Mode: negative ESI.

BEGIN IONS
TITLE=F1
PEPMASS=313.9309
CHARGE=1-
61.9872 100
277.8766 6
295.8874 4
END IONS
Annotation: Likely inorganic or metal-containing ion. tR 20.7 min. Collision energy 30.

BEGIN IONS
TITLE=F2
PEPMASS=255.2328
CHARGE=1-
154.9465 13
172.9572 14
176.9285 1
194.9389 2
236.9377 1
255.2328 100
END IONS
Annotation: Ion formula probably C16H31O2-. tR 20.7 min. Collision energy 30.

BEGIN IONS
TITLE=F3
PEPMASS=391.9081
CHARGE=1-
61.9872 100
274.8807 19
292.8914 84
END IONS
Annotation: Likely inorganic or metal-containing ion. tR 20.7 min. Collision energy 30.

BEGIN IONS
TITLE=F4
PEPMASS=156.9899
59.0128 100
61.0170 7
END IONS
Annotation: Mass differences fit H3PO4 to 59.0128. The spectrum may be mixed. tR 20.7 min. Collision energy 30.

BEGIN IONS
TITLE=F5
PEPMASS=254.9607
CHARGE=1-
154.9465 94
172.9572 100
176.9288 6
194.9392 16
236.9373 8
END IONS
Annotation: Likely inorganic or metal-containing ion. The spectrum may be mixed. tR 20.7 min. Collision energy 30.

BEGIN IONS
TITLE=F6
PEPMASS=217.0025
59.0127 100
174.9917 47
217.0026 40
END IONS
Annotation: Formula candidates: C4H11O6P2- 0.34; C5H5N4O4S- 0.09. Mass differences fit C2H2O to 174.9917. tR 20.7 min. Collision energy 30.

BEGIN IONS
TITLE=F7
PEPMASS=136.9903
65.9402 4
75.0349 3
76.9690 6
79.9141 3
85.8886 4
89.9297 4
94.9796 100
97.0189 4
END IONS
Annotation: Ion formula probably C3H5O4S-. tR 20.7 min. Collision energy 30.

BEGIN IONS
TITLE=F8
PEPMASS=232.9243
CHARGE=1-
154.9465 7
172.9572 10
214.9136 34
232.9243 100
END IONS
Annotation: Likely inorganic or metal-containing ion. tR 20.7 min. Collision energy 30.

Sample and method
Organism: Mus musculus
MS platform: Thermo Q Exactive HF-X Orbitrap
Extract: acetonitrile/methanol/water 4/4/2
Genotype: wild type
Material: Liver
Method: HILIC negative mode
Treatment: fed (control)
Dataset: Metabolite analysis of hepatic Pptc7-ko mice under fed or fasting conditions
